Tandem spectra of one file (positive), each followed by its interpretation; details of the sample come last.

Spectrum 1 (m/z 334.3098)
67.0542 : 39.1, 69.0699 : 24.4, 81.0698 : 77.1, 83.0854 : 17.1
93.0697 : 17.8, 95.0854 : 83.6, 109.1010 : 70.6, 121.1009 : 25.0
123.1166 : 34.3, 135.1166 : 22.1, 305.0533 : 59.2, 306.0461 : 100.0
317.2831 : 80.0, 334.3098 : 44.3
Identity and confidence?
Ion formula C22H40NO+; adduct and structure open. Retention 503 s.
Peak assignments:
334.3098: precursor
317.2831: C22H37O+ (NH3 lost)
135.1166: C10H15+
123.1166: C9H15+
121.1009: C9H13+
109.1010: C8H13+
95.0854: C7H11+
93.0697: C7H9+
83.0854: C6H11+
81.0698: C6H9+
69.0699: C5H9+
67.0542: C5H7+

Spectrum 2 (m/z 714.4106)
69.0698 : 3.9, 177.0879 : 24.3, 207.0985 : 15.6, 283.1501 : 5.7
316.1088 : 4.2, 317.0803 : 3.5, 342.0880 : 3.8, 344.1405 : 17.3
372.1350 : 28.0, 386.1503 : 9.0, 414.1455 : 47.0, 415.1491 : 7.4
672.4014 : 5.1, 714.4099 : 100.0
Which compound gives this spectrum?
Precursor loses C2H2O to 672.4014. Small ions: 69.0698 C5H9+. No confident formula. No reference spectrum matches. Retention 524 s.

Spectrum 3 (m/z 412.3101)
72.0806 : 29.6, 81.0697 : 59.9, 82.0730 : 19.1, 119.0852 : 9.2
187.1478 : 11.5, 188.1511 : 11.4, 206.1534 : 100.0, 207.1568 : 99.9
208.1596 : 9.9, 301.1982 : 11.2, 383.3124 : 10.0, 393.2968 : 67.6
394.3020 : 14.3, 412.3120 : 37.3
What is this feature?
Small ions: 119.0852 C9H11+, 81.0697 C6H9+, 72.0806 C4H10N+. No confident formula. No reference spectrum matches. Retention 488 s.

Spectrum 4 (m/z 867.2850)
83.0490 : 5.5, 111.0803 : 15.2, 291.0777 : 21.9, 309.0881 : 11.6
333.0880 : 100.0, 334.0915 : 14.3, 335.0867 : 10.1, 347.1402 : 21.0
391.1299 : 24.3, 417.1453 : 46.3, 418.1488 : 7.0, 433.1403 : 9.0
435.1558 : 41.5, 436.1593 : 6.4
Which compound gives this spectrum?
Small ions: 111.0803 C7H11O+, 83.0490 C5H7O+. No confident formula. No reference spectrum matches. Retention 503 s.

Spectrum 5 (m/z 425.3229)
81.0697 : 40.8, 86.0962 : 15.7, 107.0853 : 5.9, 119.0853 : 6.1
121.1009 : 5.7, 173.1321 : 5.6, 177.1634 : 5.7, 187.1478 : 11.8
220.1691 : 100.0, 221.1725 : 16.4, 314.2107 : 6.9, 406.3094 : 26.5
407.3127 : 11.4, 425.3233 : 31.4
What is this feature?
Small ions: 173.1321 C13H17+, 121.1009 C9H13+, 119.0853 C9H11+, 107.0853 C8H11+, 86.0962 C5H12N+, 81.0697 C6H9+. Commonly read as 86.0962 (leucine or isoleucine immonium), though other structures fit. No confident formula. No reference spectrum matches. Retention 509 s.

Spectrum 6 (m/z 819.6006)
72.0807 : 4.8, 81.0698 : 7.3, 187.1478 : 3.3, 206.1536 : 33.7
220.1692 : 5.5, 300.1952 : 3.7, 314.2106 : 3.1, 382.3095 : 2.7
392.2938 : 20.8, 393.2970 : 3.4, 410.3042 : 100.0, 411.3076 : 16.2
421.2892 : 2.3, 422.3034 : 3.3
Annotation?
Ion formula probably C54H79N2O4+. Another ion of the same compound would help confirm this. Retention 495 s.
Peak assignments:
410.3042: C27H40NO2+
392.2938: C27H38NO+
220.1692: C14H22NO+
206.1536: C13H20NO+
81.0698: C6H9+
72.0807: C4H10N+

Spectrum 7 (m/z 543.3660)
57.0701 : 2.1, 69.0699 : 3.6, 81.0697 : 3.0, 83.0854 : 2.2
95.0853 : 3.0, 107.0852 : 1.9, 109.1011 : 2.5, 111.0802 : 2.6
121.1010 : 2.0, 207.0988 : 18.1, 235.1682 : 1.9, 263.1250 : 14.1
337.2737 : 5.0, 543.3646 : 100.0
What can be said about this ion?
Small ions: 121.1010 C9H13+, 111.0802 C7H11O+, 109.1011 C8H13+, 107.0852 C8H11+, 95.0853 C7H11+, 83.0854 C6H11+, 81.0697 C6H9+, 69.0699 C5H9+, 57.0701 C4H9+. No confident formula. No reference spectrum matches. Retention 529 s.

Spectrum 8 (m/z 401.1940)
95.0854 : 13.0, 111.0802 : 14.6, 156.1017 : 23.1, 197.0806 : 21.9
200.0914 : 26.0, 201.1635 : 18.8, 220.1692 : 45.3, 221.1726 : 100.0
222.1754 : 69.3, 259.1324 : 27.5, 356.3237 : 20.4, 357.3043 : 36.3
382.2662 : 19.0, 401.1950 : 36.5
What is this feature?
Small ions: 156.1017 C8H14NO2+, 111.0802 C7H11O+, 95.0854 C7H11+. No confident formula. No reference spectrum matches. Retention 494 s.

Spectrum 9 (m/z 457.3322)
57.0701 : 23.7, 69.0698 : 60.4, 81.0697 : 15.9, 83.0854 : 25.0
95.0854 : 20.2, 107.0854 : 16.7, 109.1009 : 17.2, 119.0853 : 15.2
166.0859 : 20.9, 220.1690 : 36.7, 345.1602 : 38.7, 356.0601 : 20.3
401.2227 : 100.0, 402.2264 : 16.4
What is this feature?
Ion formula probably C29H45O4+. This scan alone may not settle the call. Retention 533 s.
Peak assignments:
119.0853: C9H11+
109.1009: C8H13+
107.0854: C8H11+
95.0854: C7H11+
83.0854: C6H11+
81.0697: C6H9+
69.0698: C5H9+
57.0701: C4H9+

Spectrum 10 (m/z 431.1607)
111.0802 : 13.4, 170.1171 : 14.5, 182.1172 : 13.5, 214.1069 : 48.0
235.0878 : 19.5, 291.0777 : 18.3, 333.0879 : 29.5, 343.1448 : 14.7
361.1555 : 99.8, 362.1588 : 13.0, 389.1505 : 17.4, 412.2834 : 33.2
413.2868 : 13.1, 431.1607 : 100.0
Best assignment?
Precursor loses C2H2O to 389.1505. Small ions: 170.1171 C9H16NO2+, 111.0802 C7H11O+. No confident formula. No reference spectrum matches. Retention 478 s.

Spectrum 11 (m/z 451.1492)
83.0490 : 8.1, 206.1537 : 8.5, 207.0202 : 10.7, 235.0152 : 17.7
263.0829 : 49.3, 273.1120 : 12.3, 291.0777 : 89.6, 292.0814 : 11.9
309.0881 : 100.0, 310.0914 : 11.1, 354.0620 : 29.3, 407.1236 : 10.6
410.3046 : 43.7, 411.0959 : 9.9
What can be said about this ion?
Small ions: 83.0490 C5H7O+. Candidate ion formulas, none certain: C19H28N2NaO7S+ (88% of fragment height). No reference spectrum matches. Retention 495 s.

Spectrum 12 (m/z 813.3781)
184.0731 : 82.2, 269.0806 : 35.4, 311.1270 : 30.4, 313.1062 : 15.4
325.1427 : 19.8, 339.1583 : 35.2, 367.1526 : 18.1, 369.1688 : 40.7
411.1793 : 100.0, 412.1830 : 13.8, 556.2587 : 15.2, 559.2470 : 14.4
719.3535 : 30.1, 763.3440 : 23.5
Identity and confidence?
No confident formula. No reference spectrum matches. Retention 497 s.

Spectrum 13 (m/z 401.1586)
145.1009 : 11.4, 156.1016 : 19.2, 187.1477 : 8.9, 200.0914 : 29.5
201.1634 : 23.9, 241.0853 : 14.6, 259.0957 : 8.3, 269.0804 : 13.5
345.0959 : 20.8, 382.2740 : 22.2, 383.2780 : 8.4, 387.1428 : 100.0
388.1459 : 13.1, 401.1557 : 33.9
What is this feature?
Precursor loses C4H8 to 345.0959. Small ions: 156.1016 C8H14NO2+, 145.1009 C11H13+. No confident formula. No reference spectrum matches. Retention 523 s.

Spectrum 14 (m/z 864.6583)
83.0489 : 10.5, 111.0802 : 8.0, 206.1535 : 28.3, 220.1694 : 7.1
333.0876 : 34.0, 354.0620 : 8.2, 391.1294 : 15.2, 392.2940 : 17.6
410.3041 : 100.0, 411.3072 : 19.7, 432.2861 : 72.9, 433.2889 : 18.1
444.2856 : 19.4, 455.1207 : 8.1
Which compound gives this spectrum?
Ion formula probably C56H86N3O4+. Another ion of the same compound would help confirm this. Retention 490 s.
Peak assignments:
444.2856: C25H38N3O4+
432.2861: C24H38N3O4+
410.3041: C27H40NO2+
392.2940: C27H38NO+
333.0876: C19H13N2O4+
220.1694: C14H22NO+
206.1535: C13H20NO+
111.0802: C7H11O+
83.0489: C5H7O+

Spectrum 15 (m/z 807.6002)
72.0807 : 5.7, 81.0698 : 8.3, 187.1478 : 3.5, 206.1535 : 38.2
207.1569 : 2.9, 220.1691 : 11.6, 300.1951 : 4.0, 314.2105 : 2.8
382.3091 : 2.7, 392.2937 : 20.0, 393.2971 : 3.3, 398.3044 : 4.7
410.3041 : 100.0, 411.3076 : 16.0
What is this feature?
Small ions: 81.0698 C6H9+, 72.0807 C4H10N+. No confident formula. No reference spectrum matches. Retention 488 s.

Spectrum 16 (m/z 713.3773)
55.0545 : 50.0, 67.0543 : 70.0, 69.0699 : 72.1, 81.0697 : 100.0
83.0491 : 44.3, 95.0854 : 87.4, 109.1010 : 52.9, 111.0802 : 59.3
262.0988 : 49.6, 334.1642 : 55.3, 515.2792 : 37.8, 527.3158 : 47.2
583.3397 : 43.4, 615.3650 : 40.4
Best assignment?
Small ions: 111.0802 C7H11O+, 109.1010 C8H13+, 95.0854 C7H11+, 83.0491 C5H7O+, 81.0697 C6H9+, 69.0699 C5H9+, 67.0543 C5H7+, 55.0545 C4H7+. No confident formula. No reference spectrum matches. Retention 533 s.

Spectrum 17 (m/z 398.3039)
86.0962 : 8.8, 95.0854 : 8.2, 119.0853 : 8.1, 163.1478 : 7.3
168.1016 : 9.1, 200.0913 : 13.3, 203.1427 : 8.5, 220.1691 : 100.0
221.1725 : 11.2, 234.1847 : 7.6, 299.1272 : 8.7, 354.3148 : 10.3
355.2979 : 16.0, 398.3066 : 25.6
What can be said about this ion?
Precursor loses HNCO to 355.2979, CO2 to 354.3148. Candidate ion formulas, none certain: C26H40NO2+ (73% of fragment height). If C26H40NO2+: fragment formulas: 355.2979 C25H39O+, 354.3148 C25H40N+, 234.1847 C15H24NO+, 220.1691 C14H22NO+, 203.1427 C14H19O+, 168.1016 C9H14NO2+, 163.1478 C12H19+, 119.0853 C9H11+, 95.0854 C7H11+, 86.0962 C5H12N+. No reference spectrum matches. Retention 518 s.

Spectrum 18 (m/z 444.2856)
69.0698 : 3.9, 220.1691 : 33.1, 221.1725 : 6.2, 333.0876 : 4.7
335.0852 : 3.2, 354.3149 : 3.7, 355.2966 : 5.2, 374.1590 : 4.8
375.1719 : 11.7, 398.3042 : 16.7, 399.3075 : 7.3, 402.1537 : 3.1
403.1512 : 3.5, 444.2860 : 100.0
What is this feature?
Ion formula probably C28H39NNaO2+. Another ion of the same compound would help confirm this. Retention 490 s.

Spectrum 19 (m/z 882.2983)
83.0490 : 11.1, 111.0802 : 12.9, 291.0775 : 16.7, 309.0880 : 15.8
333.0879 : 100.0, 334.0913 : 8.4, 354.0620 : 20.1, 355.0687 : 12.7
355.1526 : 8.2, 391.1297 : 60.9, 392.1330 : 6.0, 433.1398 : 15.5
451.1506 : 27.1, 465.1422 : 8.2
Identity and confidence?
Small ions: 111.0802 C7H11O+, 83.0490 C5H7O+. No confident formula. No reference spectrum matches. Retention 477 s.

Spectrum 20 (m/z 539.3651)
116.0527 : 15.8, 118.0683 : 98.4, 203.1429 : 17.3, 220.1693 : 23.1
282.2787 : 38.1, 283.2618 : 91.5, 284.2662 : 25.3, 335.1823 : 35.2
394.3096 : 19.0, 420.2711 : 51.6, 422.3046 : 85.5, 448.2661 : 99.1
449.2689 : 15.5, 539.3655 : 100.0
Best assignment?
Candidate ion formulas, none certain: C33H51N2O2S+ (82% of fragment height). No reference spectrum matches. Retention 504 s.

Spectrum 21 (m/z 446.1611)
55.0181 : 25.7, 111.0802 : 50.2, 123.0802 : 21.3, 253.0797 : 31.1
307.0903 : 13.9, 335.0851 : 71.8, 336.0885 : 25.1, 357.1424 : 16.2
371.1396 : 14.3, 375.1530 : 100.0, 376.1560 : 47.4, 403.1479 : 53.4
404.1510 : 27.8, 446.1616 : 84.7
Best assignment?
Precursor loses C2H2O to 404.1510. Small ions: 123.0802 C8H11O+, 111.0802 C7H11O+, 55.0181 C3H3O+. Candidate ion formulas, none certain: C17H29NNaO11+ (87% of fragment height). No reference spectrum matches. Retention 479 s.

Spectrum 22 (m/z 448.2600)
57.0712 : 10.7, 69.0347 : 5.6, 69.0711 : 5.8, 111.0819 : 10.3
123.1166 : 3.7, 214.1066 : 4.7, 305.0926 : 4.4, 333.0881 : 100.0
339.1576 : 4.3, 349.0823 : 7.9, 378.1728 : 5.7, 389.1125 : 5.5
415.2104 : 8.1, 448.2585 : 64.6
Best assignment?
Ion formula probably C27H39KNO2+. Another ion of the same compound would help confirm this. Retention 500 s.

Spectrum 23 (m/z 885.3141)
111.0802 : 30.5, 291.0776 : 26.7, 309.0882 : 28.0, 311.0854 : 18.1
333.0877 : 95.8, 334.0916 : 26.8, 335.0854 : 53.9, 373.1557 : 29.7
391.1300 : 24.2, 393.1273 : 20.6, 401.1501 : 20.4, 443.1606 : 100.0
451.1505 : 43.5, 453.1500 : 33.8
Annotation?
Possibly a dimer of the ion at 443.1606. Small ions: 111.0802 C7H11O+. No confident formula. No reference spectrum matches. Retention 481 s.

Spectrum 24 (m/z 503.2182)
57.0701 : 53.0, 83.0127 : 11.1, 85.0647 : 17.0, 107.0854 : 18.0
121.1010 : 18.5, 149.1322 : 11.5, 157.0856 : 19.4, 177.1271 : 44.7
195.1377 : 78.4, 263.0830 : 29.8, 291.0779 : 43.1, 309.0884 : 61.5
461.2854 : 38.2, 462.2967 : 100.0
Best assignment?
Small ions: 157.0856 C8H13O3+, 149.1322 C11H17+, 121.1010 C9H13+, 107.0854 C8H11+, 85.0647 C5H9O+, 83.0127 C4H3O2+, 57.0701 C4H9+. No confident formula. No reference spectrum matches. Retention 503 s.

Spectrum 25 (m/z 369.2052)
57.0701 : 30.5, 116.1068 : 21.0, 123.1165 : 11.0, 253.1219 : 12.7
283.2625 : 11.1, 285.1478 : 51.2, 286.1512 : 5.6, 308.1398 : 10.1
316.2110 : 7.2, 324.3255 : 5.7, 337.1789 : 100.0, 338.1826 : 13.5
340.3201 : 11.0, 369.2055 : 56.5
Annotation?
Ion formula probably C23H29O4+. Retention 475 s.
Peak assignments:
369.2055: precursor
337.1789: C22H25O3+ (CH4O lost)
308.1398: C20H20O3+•
285.1478: C18H21O3+ (C5H8O lost)
253.1219: C17H17O2+
123.1165: C9H15+
57.0701: C4H9+

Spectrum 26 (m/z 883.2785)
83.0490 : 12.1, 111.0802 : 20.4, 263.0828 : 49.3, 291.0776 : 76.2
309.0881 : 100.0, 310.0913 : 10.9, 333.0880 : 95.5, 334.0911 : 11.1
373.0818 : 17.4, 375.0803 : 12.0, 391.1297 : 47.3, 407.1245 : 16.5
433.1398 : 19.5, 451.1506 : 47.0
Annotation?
Small ions: 111.0802 C7H11O+, 83.0490 C5H7O+. No confident formula. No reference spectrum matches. Retention 488 s.

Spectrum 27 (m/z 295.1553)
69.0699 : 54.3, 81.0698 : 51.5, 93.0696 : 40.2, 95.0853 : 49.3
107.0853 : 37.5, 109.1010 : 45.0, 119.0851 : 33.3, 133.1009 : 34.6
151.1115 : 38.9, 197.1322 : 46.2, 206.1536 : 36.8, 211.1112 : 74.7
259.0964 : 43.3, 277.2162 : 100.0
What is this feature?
Ion formula probably C17H19N4O+. The call may need more than this one scan. Retention 490 s.
Structure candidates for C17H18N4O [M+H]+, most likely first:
8% 6-piperazin-1-yl-11H-benzo[b][1,4]benzodiazepin-3-ol, Oc1ccc2c(c1)N=C(N1CCNCC1)c1ccccc1N2
4% O=C1CC=CC2=C1C(N1CCNCC1)=Nc1ccccc1N2
88% none of these
Peak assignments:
211.1112: C15H15O+ (C2H4N4 lost)
197.1322: C15H17+ (C2H2N4O lost)
151.1115: C10H15O+
133.1009: C10H13+
119.0851: C9H11+
109.1010: C8H13+
107.0853: C8H11+
95.0853: C7H11+
93.0696: C7H9+
81.0698: C6H9+
69.0699: C5H9+

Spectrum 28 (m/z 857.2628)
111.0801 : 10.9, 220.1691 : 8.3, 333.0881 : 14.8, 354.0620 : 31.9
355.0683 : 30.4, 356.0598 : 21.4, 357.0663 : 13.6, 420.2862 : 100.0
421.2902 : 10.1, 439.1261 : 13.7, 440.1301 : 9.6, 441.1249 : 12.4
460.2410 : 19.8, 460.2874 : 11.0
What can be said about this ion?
Small ions: 111.0801 C7H11O+. No confident formula. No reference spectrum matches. Retention 473 s.

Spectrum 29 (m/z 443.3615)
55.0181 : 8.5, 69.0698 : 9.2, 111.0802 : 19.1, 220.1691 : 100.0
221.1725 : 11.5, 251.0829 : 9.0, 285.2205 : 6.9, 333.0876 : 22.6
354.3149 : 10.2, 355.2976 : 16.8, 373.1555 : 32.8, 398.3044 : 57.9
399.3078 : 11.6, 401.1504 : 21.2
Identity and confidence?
Ion formula probably C28H47N2O2+. Retention 492 s.
Peak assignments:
398.3044: C26H40NO2+ (C2H7N lost)
355.2976: C25H39O+ (C3H8N2O lost)
354.3149: C25H40N+ (C3H7NO2 lost)
285.2205: C20H29O+
220.1691: C14H22NO+
111.0802: C7H11O+
69.0698: C5H9+
55.0181: C3H3O+

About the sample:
Organism or sample type: Alternaria
MS platform: Q Exactive
Material: fungal culture extract
Extract: ethyl acetate
Time: 3 weeks
Method: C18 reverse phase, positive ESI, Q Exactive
Project: Chemical and Genetic Fungal Diversity
Repository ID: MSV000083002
